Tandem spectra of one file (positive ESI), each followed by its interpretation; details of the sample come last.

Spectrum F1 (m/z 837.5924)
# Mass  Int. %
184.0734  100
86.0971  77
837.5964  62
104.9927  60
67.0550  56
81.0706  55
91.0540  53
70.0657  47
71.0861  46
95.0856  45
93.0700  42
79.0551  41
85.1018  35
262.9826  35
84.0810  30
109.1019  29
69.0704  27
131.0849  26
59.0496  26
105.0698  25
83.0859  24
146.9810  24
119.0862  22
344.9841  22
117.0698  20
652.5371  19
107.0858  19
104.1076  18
By mass alone: 131.0849 C10H11+, 119.0862 C9H11+, 117.0698 C9H9+, 109.1019 C8H13+, 107.0858 C8H11+, 105.0698 C8H9+, 104.1076 C5H14NO+, 95.0856 C7H11+, 93.0700 C7H9+, 91.0540 C7H7+, 86.0971 C5H12N+, 85.1018 C6H13+, 84.0810 C5H10N+, 83.0859 C6H11+, 81.0706 C6H9+, 79.0551 C6H7+, 71.0861 C5H11+, 70.0657 C4H8N+, 69.0704 C5H9+, 67.0550 C5H7+, 59.0496 C3H7O+. Possible markers: 104.1076 (choline), 91.0540 (benzyl or tropylium), 84.0810 (lysine or pipecolate immonium).

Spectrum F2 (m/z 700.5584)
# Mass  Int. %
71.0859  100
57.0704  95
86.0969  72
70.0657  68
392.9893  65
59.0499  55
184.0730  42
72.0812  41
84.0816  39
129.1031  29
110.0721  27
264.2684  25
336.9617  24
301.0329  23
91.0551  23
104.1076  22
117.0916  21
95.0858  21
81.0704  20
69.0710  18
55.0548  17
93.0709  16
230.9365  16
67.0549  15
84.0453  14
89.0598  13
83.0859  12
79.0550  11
By mass alone: 117.0916 C6H13O2+, 104.1076 C5H14NO+, 95.0858 C7H11+, 91.0551 C7H7+, 89.0598 C4H9O2+, 86.0969 C5H12N+, 84.0816 C5H10N+, 83.0859 C6H11+, 81.0704 C6H9+, 79.0550 C6H7+, 72.0812 C4H10N+, 71.0859 C5H11+, 70.0657 C4H8N+, 67.0549 C5H7+, 59.0499 C3H7O+, 57.0704 C4H9+, 55.0548 C4H7+. Possible markers: 104.1076 (choline), 91.0551 (benzyl or tropylium), 84.0816 (lysine or pipecolate immonium).

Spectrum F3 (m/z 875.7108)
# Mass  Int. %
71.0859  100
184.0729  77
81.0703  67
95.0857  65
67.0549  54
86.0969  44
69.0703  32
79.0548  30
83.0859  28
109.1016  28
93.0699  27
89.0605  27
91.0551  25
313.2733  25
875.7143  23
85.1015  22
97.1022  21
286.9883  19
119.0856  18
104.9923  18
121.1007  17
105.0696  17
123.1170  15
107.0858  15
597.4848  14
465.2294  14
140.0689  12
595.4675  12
By mass alone: 123.1170 C9H15+, 121.1007 C9H13+, 119.0856 C9H11+, 109.1016 C8H13+, 107.0858 C8H11+, 105.0696 C8H9+, 95.0857 C7H11+, 93.0699 C7H9+, 89.0605 C4H9O2+, 86.0969 C5H12N+, 85.1015 C6H13+, 83.0859 C6H11+, 81.0703 C6H9+, 79.0548 C6H7+, 71.0859 C5H11+, 69.0703 C5H9+, 67.0549 C5H7+. Possible markers: 89.0605 (polyethylene glycol unit).

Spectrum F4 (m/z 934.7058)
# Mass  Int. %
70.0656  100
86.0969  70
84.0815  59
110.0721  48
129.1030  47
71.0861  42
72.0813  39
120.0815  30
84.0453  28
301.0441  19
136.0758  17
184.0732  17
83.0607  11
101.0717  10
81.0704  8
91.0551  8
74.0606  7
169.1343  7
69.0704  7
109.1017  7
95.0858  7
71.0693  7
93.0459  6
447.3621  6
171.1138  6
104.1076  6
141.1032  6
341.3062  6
By mass alone: 169.1343 C9H17N2O+, 136.0758 C8H10NO+, 109.1017 C8H13+, 104.1076 C5H14NO+, 101.0717 C4H9N2O+, 95.0858 C7H11+, 91.0551 C7H7+, 86.0969 C5H12N+, 84.0815 C5H10N+, 83.0607 C4H7N2+, 81.0704 C6H9+, 74.0606 C3H8NO+, 72.0813 C4H10N+, 71.0861 C5H11+, 70.0656 C4H8N+, 69.0704 C5H9+. Possible markers: 136.0758 (tyrosine immonium), 84.0815 (lysine or pipecolate immonium), 70.0656 (proline immonium).

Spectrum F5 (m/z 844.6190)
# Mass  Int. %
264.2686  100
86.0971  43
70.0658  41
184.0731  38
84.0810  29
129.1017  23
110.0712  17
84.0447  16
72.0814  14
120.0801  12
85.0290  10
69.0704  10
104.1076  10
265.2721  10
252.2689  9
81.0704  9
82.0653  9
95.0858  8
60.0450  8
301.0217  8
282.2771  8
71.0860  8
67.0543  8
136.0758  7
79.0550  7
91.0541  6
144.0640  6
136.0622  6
By mass alone: 136.0758 C8H10NO+, 110.0712 C5H8N3+, 104.1076 C5H14NO+, 95.0858 C7H11+, 91.0541 C7H7+, 86.0971 C5H12N+, 85.0290 C4H5O2+, 84.0810 C5H10N+, 84.0447 C4H6NO+, 82.0653 C5H8N+, 81.0704 C6H9+, 79.0550 C6H7+, 72.0814 C4H10N+, 71.0860 C5H11+, 70.0658 C4H8N+, 69.0704 C5H9+, 67.0543 C5H7+, 60.0450 C2H6NO+. Possible markers: 110.0712 (histidine immonium), 84.0810 (lysine or pipecolate immonium), 84.0447 (glutamate or glutamine fragment).

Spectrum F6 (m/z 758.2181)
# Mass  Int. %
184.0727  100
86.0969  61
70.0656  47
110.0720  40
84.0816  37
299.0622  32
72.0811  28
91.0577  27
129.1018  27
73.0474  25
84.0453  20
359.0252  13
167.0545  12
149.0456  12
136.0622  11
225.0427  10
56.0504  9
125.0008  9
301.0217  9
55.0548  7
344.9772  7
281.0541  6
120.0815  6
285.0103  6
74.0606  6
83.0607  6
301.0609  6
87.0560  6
By mass alone: 87.0560 C3H7N2O+, 86.0969 C5H12N+, 84.0816 C5H10N+, 83.0607 C4H7N2+, 74.0606 C3H8NO+, 72.0811 C4H10N+, 70.0656 C4H8N+, 55.0548 C4H7+. Possible markers: 84.0816 (lysine or pipecolate immonium), 70.0656 (proline immonium).

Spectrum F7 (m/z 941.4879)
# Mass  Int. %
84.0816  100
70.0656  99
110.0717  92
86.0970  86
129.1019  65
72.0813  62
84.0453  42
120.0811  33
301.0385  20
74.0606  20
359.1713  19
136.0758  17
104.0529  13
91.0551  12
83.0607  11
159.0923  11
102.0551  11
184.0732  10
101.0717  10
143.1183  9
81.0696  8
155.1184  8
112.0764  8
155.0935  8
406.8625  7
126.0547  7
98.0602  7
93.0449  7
By mass alone: 159.0923 C10H11N2+, 155.1184 C8H15N2O+, 143.1183 C7H15N2O+, 136.0758 C8H10NO+, 112.0764 C6H10NO+, 102.0551 C4H8NO2+, 101.0717 C4H9N2O+, 98.0602 C5H8NO+, 93.0449 C5H5N2+, 91.0551 C7H7+, 86.0970 C5H12N+, 84.0816 C5H10N+, 83.0607 C4H7N2+, 81.0696 C6H9+, 74.0606 C3H8NO+, 72.0813 C4H10N+, 70.0656 C4H8N+. Possible markers: 136.0758 (tyrosine immonium), 84.0816 (lysine or pipecolate immonium), 70.0656 (proline immonium).

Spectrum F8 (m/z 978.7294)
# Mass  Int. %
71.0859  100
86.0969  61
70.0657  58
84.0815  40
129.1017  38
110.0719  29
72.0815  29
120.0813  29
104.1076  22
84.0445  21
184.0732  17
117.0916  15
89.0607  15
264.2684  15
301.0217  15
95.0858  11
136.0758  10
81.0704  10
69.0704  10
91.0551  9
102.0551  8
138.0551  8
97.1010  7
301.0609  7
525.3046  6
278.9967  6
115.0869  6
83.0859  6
By mass alone: 138.0551 C7H8NO2+, 136.0758 C8H10NO+, 117.0916 C6H13O2+, 115.0869 C5H11N2O+, 104.1076 C5H14NO+, 102.0551 C4H8NO2+, 97.1010 C7H13+, 95.0858 C7H11+, 91.0551 C7H7+, 86.0969 C5H12N+, 84.0815 C5H10N+, 84.0445 C4H6NO+, 83.0859 C6H11+, 81.0704 C6H9+, 72.0815 C4H10N+, 71.0859 C5H11+, 70.0657 C4H8N+, 69.0704 C5H9+. Possible markers: 104.1076 (choline), 84.0815 (lysine or pipecolate immonium), 84.0445 (glutamate or glutamine fragment).

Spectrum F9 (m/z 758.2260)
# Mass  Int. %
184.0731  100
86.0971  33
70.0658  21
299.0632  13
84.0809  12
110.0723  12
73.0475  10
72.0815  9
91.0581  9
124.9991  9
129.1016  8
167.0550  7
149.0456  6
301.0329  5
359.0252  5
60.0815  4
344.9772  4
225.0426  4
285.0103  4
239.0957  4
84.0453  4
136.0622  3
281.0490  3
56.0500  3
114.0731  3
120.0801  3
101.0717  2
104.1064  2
By mass alone: 86.0971 C5H12N+, 84.0809 C5H10N+, 72.0815 C4H10N+, 70.0658 C4H8N+. Possible markers: 70.0658 (proline immonium).

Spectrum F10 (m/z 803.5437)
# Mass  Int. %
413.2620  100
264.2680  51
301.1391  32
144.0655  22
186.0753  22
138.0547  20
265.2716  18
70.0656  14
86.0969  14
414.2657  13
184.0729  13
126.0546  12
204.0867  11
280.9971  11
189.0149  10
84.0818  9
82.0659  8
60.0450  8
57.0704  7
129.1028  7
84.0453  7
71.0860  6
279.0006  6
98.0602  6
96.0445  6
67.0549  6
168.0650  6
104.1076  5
By mass alone: 144.0655 C6H10NO3+, 104.1076 C5H14NO+, 98.0602 C5H8NO+, 96.0445 C5H6NO+, 86.0969 C5H12N+, 82.0659 C5H8N+, 71.0860 C5H11+, 70.0656 C4H8N+, 67.0549 C5H7+, 60.0450 C2H6NO+, 57.0704 C4H9+.

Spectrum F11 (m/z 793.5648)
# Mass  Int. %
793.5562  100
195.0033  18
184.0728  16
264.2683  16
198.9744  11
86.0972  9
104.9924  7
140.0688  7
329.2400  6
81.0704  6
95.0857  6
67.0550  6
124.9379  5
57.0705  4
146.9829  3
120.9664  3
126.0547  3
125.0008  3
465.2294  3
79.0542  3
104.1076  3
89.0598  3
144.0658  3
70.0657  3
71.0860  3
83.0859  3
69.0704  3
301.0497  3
By mass alone: 144.0658 C6H10NO3+, 104.1076 C5H14NO+, 95.0857 C7H11+, 89.0598 C4H9O2+, 86.0972 C5H12N+, 83.0859 C6H11+, 81.0704 C6H9+, 79.0542 C6H7+, 71.0860 C5H11+, 70.0657 C4H8N+, 69.0704 C5H9+, 67.0550 C5H7+, 57.0705 C4H9+. Possible markers: 104.1076 (choline), 89.0598 (polyethylene glycol unit), 70.0657 (proline immonium).

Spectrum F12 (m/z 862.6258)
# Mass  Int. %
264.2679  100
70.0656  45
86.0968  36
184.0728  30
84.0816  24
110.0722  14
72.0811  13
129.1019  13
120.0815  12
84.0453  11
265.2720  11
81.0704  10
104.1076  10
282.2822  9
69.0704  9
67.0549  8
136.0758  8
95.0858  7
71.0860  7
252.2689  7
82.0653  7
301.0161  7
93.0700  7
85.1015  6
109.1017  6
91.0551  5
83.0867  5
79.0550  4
By mass alone: 136.0758 C8H10NO+, 109.1017 C8H13+, 104.1076 C5H14NO+, 95.0858 C7H11+, 93.0700 C7H9+, 91.0551 C7H7+, 86.0968 C5H12N+, 85.1015 C6H13+, 84.0816 C5H10N+, 82.0653 C5H8N+, 81.0704 C6H9+, 72.0811 C4H10N+, 71.0860 C5H11+, 70.0656 C4H8N+, 69.0704 C5H9+, 67.0549 C5H7+. Possible markers: 84.0816 (lysine or pipecolate immonium), 70.0656 (proline immonium).

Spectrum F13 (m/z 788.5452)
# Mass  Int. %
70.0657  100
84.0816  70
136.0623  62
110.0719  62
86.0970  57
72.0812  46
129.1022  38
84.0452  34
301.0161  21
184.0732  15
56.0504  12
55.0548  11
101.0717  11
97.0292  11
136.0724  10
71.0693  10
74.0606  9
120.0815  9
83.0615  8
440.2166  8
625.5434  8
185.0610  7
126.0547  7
Tentatively the lipid PS 36:2 (C42H78NO10P, [M+H]+). A better scan would help confirm this.
Peaks:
  184.0732: C5H15NO4P+
  126.0547: C6H8NO2+
  97.0292: C5H5O2+
  86.0970: C5H12N+
  84.0816: C5H10N+
  84.0452: C4H6NO+
  74.0606: C3H8NO+
  72.0812: C4H10N+
  70.0657: C4H8N+
  56.0504: C3H6N+
  55.0548: C4H7+

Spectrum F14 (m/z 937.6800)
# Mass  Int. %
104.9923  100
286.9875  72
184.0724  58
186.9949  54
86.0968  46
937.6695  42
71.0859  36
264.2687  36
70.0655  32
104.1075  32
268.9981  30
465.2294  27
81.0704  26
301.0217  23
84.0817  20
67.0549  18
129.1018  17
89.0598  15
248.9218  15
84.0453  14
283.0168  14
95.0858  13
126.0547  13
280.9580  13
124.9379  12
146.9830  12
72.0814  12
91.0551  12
By mass alone: 104.1075 C5H14NO+, 95.0858 C7H11+, 91.0551 C7H7+, 89.0598 C4H9O2+, 86.0968 C5H12N+, 81.0704 C6H9+, 72.0814 C4H10N+, 71.0859 C5H11+, 70.0655 C4H8N+, 67.0549 C5H7+. Possible markers: 104.1075 (choline), 89.0598 (polyethylene glycol unit), 70.0655 (proline immonium).

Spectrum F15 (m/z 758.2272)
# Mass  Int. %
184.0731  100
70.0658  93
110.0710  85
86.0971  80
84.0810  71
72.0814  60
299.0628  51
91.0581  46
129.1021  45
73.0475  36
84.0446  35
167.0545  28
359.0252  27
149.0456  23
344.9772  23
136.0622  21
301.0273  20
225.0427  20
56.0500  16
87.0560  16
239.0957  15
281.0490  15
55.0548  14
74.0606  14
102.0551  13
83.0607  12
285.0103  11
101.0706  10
By mass alone: 110.0710 C5H8N3+, 102.0551 C4H8NO2+, 101.0706 C4H9N2O+, 87.0560 C3H7N2O+, 86.0971 C5H12N+, 84.0810 C5H10N+, 84.0446 C4H6NO+, 83.0607 C4H7N2+, 74.0606 C3H8NO+, 72.0814 C4H10N+, 70.0658 C4H8N+, 56.0500 C3H6N+, 55.0548 C4H7+. Possible markers: 110.0710 (histidine immonium), 84.0810 (lysine or pipecolate immonium), 84.0446 (glutamate or glutamine fragment).

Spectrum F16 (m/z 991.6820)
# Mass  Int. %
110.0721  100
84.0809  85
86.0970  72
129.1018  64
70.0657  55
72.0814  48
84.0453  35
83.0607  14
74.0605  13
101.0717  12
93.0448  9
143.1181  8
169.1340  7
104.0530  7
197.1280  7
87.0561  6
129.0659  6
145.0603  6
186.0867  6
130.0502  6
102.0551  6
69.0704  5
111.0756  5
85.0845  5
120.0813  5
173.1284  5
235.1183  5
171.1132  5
By mass alone: 169.1340 C9H17N2O+, 145.0603 C5H9N2O3+, 143.1181 C7H15N2O+, 130.0502 C5H8NO3+, 129.0659 C5H9N2O2+, 102.0551 C4H8NO2+, 101.0717 C4H9N2O+, 93.0448 C5H5N2+, 87.0561 C3H7N2O+, 86.0970 C5H12N+, 84.0809 C5H10N+, 83.0607 C4H7N2+, 74.0605 C3H8NO+, 72.0814 C4H10N+, 70.0657 C4H8N+, 69.0704 C5H9+. Possible markers: 86.0970 (leucine or isoleucine immonium), 84.0809 (lysine or pipecolate immonium), 70.0657 (proline immonium).

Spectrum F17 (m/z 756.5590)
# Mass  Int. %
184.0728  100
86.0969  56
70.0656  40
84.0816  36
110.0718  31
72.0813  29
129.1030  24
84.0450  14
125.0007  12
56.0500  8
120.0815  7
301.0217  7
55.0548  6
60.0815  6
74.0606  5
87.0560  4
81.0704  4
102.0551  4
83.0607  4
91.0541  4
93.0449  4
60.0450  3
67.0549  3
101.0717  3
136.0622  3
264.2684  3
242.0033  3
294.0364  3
By mass alone: 86.0969 C5H12N+, 84.0816 C5H10N+, 84.0450 C4H6NO+, 74.0606 C3H8NO+, 72.0813 C4H10N+, 70.0656 C4H8N+, 60.0815 C3H10N+, 56.0500 C3H6N+, 55.0548 C4H7+. Possible markers: 84.0816 (lysine or pipecolate immonium), 70.0656 (proline immonium).

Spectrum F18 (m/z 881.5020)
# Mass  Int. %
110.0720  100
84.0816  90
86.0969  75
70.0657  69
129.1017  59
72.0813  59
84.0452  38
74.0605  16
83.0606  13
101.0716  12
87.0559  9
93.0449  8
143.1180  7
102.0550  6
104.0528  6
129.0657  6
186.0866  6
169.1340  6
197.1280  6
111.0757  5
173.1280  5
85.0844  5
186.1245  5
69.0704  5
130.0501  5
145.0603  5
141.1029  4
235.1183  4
By mass alone: 169.1340 C9H17N2O+, 143.1180 C7H15N2O+, 129.0657 C5H9N2O2+, 102.0550 C4H8NO2+, 101.0716 C4H9N2O+, 93.0449 C5H5N2+, 87.0559 C3H7N2O+, 86.0969 C5H12N+, 84.0816 C5H10N+, 84.0452 C4H6NO+, 83.0606 C4H7N2+, 74.0605 C3H8NO+, 72.0813 C4H10N+, 70.0657 C4H8N+. Possible markers: 86.0969 (leucine or isoleucine immonium), 84.0816 (lysine or pipecolate immonium), 84.0452 (glutamate or glutamine fragment).

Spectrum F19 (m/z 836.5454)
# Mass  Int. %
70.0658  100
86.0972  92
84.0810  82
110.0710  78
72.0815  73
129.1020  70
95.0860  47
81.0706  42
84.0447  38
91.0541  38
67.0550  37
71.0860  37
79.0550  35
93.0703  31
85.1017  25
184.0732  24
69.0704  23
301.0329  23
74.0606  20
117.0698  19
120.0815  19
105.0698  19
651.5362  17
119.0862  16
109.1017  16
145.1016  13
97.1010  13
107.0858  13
Likely formula C46H78NO10P ([M+H]+, ion C46H79NO10P+). A better scan would help confirm this.
Peaks:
  651.5362: C43H71O4+ (loss of C3H8NO6P)
  301.0329: C8H14O10P+
  184.0732: C5H15NO4P+
  145.1016: C11H13+
  119.0862: C9H11+
  117.0698: C9H9+
  109.1017: C8H13+
  107.0858: C8H11+
  105.0698: C8H9+
  97.1010: C7H13+
  95.0860: C7H11+
  93.0703: C7H9+
  91.0541: C7H7+
  86.0972: C5H12N+
  85.1017: C6H13+
  84.0810: C5H10N+
  84.0447: C4H6NO+
  81.0706: C6H9+
  79.0550: C6H7+
  74.0606: C3H8NO+
  72.0815: C4H10N+
  71.0860: C5H11+
  70.0658: C4H8N+
  69.0704: C5H9+
  67.0550: C5H7+

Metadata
Organism listed for the study: Rattus norvegicus
Acquired on: Thermo Q Exactive HF-X Orbitrap
Method: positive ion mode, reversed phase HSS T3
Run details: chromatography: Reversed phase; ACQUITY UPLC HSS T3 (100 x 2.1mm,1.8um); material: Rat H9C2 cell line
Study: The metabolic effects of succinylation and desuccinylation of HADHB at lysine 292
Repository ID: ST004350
